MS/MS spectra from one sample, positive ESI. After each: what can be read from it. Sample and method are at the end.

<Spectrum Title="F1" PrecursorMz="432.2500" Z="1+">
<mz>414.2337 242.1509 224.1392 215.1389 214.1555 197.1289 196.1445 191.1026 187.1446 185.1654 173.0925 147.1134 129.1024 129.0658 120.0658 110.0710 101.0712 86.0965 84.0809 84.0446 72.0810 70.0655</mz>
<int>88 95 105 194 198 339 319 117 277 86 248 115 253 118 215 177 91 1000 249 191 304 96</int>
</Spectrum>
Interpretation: By mass alone: 173.0925 C7H13N2O3+, 147.1134 C6H15N2O2+, 129.0658 C5H9N2O2+, 120.0658 C4H10NO3+, 110.0710 C5H8N3+, 101.0712 C4H9N2O+, 86.0965 C5H12N+, 84.0809 C5H10N+, 84.0446 C4H6NO+, 72.0810 C4H10N+, 70.0655 C4H8N+. Formula candidates: C23H34N3O5+ (100% of fragment height). It comes off at 1.5 min.

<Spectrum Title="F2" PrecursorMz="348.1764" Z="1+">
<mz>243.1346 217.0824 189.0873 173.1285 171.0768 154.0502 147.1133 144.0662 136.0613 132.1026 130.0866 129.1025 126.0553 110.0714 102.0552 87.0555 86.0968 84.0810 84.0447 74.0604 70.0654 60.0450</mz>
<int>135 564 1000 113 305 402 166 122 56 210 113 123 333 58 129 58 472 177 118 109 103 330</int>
<assignment>"C11H19N2O4+" "C8H13N2O5+" "C7H13N2O4+" "C8H17N2O2+" "C7H11N2O3+" "C7H8NO3+" "C6H15N2O2+" "C6H10NO3+" "C4H10NO4+" "C6H14NO2+" "C6H12NO2+" "" "C6H8NO2+" "C5H8N3+" "C4H8NO2+" "C3H7N2O+" "C5H12N+" "C5H10N+" "C4H6NO+" "C3H8NO+" "C4H8N+" "C2H6NO+"</assignment>
</Spectrum>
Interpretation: Tentatively Ser-Glu-Ile, CCC(C)C(NC(=O)C(CCC(=O)O)NC(=O)C(N)CO)C(=O)O or a related isomer (C14H25N3O7, [M+H]+). (p = 0.51). It comes off at 1.5 min.
Structure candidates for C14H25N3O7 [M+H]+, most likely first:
Ser-Glu-Leu, CC(C)CC(NC(=O)C(CCC(=O)O)NC(=O)C(N)CO)C(=O)O, p=0.24
Ser-Glu-Ile, CCC(C)C(NC(=O)C(CCC(=O)O)NC(=O)C(N)CO)C(=O)O, p=0.07
not listed, p=0.69

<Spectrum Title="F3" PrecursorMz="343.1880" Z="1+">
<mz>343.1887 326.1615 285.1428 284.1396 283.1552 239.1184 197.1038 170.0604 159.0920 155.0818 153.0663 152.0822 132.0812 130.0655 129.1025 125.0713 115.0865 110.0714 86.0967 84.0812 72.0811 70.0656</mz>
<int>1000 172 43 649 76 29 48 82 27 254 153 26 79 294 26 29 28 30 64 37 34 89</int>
<assignment>"C17H23N6O2+ (precursor)" "C17H20N5O2+" "" "C16H18N3O2+" "C16H19N4O+" "C15H15N2O+" "C8H13N4O2+" "C11H8NO+" "C10H11N2+" "C7H11N2O2+" "C7H9N2O2+" "C7H10N3O+" "C9H10N+" "C9H8N+" "" "C6H9N2O+" "C5H11N2O+" "C5H8N3+" "C5H12N+" "C5H10N+" "C4H10N+" "C4H8N+"</assignment>
</Spectrum>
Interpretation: Tentatively NC(N)=NCCCC1NC(=O)C(Cc2c[nH]c3ccccc23)NC1=O or a related isomer (C17H22N6O2, [M+H]+). Likely class: Indoles and derivatives. (p = 0.55). It comes off at 1.5 min.
Structure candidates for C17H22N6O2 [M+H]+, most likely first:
NC(N)=NCCCC1NC(=O)C(Cc2c[nH]c3ccccc23)NC1=O, p=0.55
not listed, p=0.45

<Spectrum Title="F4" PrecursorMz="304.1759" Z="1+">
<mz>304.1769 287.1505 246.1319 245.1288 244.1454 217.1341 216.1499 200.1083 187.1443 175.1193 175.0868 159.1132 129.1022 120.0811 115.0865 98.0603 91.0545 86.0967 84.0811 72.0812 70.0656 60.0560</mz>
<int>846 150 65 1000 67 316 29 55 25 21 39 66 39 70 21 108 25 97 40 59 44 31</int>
<assignment>"C15H22N5O2+ (precursor)" "C15H19N4O2+" "" "C14H17N2O2+" "C14H18N3O+" "C13H17N2O+" "" "" "" "" "" "C7H15N2O2+" "" "C8H10N+" "" "C5H8NO+" "" "C5H12N+" "C5H10N+" "C4H10N+" "C4H8N+" ""</assignment>
</Spectrum>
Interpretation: [M+H]+ of C15H21N5O2; probably N=C(N)NCCCC1NC(=O)C(Cc2ccccc2)NC1=O or a near isomer. Likely class: Carboxylic acids and derivatives. (p = 0.76). It comes off at 1.5 min.
Structure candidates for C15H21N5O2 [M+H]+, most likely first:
N=C(N)NCCCC1NC(=O)C(Cc2ccccc2)NC1=O, p=0.76
not listed, p=0.24

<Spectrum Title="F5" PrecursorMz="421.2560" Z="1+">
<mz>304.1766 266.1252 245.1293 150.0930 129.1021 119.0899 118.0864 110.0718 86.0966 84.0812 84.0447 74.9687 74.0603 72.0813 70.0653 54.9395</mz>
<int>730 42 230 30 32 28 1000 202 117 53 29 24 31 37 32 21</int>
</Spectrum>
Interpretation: By mass alone: 118.0864 C5H12NO2+, 110.0718 C5H8N3+, 86.0966 C5H12N+, 84.0812 C5H10N+. Formula candidates: C20H33N6O4+ (87% of fragment height). It comes off at 1.6 min.

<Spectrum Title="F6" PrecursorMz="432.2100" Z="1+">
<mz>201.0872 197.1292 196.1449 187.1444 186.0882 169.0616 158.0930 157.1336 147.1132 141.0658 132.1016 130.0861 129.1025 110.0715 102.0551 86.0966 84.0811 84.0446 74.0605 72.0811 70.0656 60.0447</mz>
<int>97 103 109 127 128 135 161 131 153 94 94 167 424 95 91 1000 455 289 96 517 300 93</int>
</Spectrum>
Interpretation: By mass alone: 158.0930 C6H12N3O2+, 157.1336 C8H17N2O+, 147.1132 C6H15N2O2+, 141.0658 C6H9N2O2+, 132.1016 C6H14NO2+, 130.0861 C6H12NO2+, 110.0715 C5H8N3+, 102.0551 C4H8NO2+, 86.0966 C5H12N+, 84.0811 C5H10N+, 84.0446 C4H6NO+, 74.0605 C3H8NO+, 72.0811 C4H10N+, 70.0656 C4H8N+, 60.0447 C2H6NO+. It comes off at 1.8 min.

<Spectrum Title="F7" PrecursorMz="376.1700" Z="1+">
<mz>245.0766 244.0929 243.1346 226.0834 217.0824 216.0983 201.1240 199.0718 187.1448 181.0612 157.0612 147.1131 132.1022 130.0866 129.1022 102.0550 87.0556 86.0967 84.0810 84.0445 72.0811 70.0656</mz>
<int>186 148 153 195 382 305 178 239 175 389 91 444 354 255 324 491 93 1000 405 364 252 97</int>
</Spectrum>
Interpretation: By mass alone: 157.0612 C6H9N2O3+, 147.1131 C6H15N2O2+, 132.1022 C6H14NO2+, 130.0866 C6H12NO2+, 102.0550 C4H8NO2+, 87.0556 C3H7N2O+, 86.0967 C5H12N+, 84.0810 C5H10N+, 84.0445 C4H6NO+, 72.0811 C4H10N+, 70.0656 C4H8N+. It comes off at 1.8 min.

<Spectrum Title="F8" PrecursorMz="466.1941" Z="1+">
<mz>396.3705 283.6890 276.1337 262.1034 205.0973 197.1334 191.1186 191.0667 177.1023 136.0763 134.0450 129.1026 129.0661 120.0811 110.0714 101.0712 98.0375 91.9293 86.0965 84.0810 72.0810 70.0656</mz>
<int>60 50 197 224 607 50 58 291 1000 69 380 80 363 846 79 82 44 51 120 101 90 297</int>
<assignment>"" "" "C14H18N3O3+" "C9H16N3O6+" "C11H13N2O2+" "C15H17+" "C11H15N2O+" "C6H11N2O5+" "C10H13N2O+" "C8H10NO+" "C4H8NO4+" "" "C5H9N2O2+" "C8H10N+" "C5H8N3+" "C4H9N2O+" "" "" "C5H12N+" "C5H10N+" "C4H10N+" "C4H8N+"</assignment>
</Spectrum>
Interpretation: Tentatively CC(NC(=O)C(Cc1ccccc1)NC(=O)CN)C(=O)NCC(=O)NC(CC(=O)O)C(=O)O or a related isomer (C20H27N5O8, [M+H]+). Likely class: Polypeptides. (p = 0.61). It comes off at 1.9 min.
Structure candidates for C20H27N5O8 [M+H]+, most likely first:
CC(NC(=O)C(Cc1ccccc1)NC(=O)CN)C(=O)NCC(=O)NC(CC(=O)O)C(=O)O, p=0.61
not listed, p=0.39

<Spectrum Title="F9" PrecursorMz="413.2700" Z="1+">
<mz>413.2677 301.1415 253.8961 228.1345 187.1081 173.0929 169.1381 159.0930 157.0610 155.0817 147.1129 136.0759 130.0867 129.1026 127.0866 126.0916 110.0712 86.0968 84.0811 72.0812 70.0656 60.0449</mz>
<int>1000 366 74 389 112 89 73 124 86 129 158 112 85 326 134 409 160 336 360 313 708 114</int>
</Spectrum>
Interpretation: By mass alone: 173.0929 C7H13N2O3+, 157.0610 C6H9N2O3+, 155.0817 C7H11N2O2+, 147.1129 C6H15N2O2+, 136.0759 C8H10NO+, 130.0867 C6H12NO2+, 127.0866 C6H11N2O+, 126.0916 C7H12NO+, 110.0712 C5H8N3+, 86.0968 C5H12N+, 84.0811 C5H10N+, 72.0812 C4H10N+, 70.0656 C4H8N+, 60.0449 C2H6NO+. It comes off at 1.9 min.

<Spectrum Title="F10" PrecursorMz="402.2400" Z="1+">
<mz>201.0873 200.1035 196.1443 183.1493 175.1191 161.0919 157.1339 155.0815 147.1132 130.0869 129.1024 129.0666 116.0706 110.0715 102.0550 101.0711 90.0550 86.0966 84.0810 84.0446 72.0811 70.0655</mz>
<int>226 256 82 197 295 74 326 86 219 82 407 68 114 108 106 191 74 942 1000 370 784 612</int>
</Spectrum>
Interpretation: By mass alone: 161.0919 C6H13N2O3+, 157.1339 C8H17N2O+, 155.0815 C7H11N2O2+, 147.1132 C6H15N2O2+, 130.0869 C6H12NO2+, 129.0666 C5H9N2O2+, 116.0706 C5H10NO2+, 110.0715 C5H8N3+, 102.0550 C4H8NO2+, 101.0711 C4H9N2O+, 90.0550 C3H8NO2+, 86.0966 C5H12N+, 84.0810 C5H10N+, 84.0446 C4H6NO+, 72.0811 C4H10N+, 70.0655 C4H8N+. It comes off at 1.9 min.

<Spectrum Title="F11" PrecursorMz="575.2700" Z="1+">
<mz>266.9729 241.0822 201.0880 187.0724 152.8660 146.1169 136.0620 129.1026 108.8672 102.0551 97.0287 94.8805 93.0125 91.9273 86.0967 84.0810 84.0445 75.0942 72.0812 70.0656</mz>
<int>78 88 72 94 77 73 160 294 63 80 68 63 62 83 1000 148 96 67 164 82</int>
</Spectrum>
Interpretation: By mass alone: 136.0620 C5H6N5+, 102.0551 C4H8NO2+, 97.0287 C5H5O2+, 86.0967 C5H12N+, 84.0810 C5H10N+, 84.0445 C4H6NO+, 72.0812 C4H10N+, 70.0656 C4H8N+. It comes off at 2.0 min.

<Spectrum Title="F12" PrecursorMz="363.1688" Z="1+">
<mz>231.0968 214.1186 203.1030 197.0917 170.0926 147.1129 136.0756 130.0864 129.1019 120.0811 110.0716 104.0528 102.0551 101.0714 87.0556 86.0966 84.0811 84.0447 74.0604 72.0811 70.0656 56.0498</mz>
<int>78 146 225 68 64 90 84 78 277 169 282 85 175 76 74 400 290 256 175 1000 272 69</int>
<assignment>"" "C9H16N3O3+" "C8H15N2O4+" "C9H13N2O3+" "C7H12N3O2+" "C6H15N2O2+" "C8H10NO+" "C6H12NO2+" "" "C8H10N+" "C5H8N3+" "C4H10NS+" "C4H8NO2+" "C4H9N2O+" "C3H7N2O+" "C5H12N+" "C5H10N+" "C4H6NO+" "C3H8NO+" "C4H10N+" "C4H8N+" "C3H6N+"</assignment>
</Spectrum>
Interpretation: C14H27N4O5S+; most likely C14H26N4O5S as [M+H]+. No structure assigned. (p = 0.88). It comes off at 2.0 min.

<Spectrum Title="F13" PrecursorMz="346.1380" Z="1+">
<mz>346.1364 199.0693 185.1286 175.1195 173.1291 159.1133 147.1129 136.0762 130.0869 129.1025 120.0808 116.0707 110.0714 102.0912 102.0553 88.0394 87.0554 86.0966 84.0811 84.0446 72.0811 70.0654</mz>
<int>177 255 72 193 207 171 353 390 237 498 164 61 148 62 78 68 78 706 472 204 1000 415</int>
<assignment>"C15H21N3NaO5+ (precursor)" "C6H12N2NaO4+" "C9H17N2O2+" "" "C8H17N2O2+" "C7H15N2O2+" "C6H15N2O2+" "C8H10NO+" "C6H12NO2+" "" "C8H10N+" "C5H10NO2+" "C5H8N3+" "C5H12NO+" "C4H8NO2+" "C3H6NO2+" "C3H7N2O+" "C5H12N+" "C5H10N+" "C4H6NO+" "C4H10N+" "C4H8N+"</assignment>
</Spectrum>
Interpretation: C15H21N3NaO5+; most likely C15H21N3O5 as [M+Na]+. No structure assigned. (p = 0.88). It comes off at 2.0 min.
Structure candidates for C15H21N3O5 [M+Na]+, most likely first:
Ser-Ala-Phe, CC(NC(=O)C(N)CO)C(=O)NC(Cc1ccccc1)C(=O)O, p=0.13
Ala-Ser-Phe, CC(N)C(=O)NC(CO)C(=O)NC(Cc1ccccc1)C(=O)O, p=0.05
not listed, p=0.82

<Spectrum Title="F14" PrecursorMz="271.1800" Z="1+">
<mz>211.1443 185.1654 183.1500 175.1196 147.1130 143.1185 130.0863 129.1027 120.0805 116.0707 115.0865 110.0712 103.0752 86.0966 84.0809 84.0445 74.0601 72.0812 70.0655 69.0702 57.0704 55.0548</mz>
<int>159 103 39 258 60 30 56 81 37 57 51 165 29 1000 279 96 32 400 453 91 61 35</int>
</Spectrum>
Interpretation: By mass alone: 115.0865 C5H11N2O+, 86.0966 C5H12N+, 84.0809 C5H10N+, 84.0445 C4H6NO+, 72.0812 C4H10N+, 70.0655 C4H8N+, 69.0702 C5H9+, 57.0704 C4H9+. Formula candidates: C17H23N2O+ (72% of fragment height). It comes off at 2.1 min.

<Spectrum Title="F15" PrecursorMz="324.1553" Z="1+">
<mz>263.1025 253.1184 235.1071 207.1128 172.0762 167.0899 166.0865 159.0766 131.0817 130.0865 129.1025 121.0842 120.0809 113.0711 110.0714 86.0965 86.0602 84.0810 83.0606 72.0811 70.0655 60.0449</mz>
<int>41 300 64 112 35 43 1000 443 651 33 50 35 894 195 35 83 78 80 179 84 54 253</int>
<assignment>"C13H15N2O4+" "C12H17N2O4+" "C12H15N2O3+" "C11H15N2O2+" "" "" "C9H12NO2+" "C6H11N2O3+" "C5H11N2O2+" "" "" "" "C8H10N+" "C5H9N2O+" "" "C5H12N+" "C4H8NO+" "C5H10N+" "C4H7N2+" "C4H10N+" "C4H8N+" "C2H6NO+"</assignment>
</Spectrum>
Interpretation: [M+H]+ of C15H21N3O5; probably Ala-Ser-Phe, CC(N)C(=O)NC(CO)C(=O)NC(Cc1ccccc1)C(=O)O or a near isomer. Likely class: Polypeptides. (p = 0.77). It comes off at 2.1 min.
Structure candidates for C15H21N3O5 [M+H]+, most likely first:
Ala-Ser-Phe, CC(N)C(=O)NC(CO)C(=O)NC(Cc1ccccc1)C(=O)O, p=0.77
not listed, p=0.23

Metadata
Organism: Mus musculus
Acquired on: Q Exactive
Sample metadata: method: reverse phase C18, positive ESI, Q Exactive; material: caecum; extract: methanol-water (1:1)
Project: ABX 3D Mouse Plates 1-16
